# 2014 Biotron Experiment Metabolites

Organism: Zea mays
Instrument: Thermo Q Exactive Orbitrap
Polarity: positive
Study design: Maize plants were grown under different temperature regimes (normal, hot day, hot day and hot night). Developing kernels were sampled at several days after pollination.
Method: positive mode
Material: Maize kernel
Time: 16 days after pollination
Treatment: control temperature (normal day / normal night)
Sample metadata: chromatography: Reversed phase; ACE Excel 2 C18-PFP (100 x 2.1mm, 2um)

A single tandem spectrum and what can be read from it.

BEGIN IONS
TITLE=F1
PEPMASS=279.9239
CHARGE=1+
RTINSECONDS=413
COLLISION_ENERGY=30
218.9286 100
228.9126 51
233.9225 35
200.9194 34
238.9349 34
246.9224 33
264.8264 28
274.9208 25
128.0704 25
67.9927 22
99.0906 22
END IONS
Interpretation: Reads as inorganic or metal-containing ion.
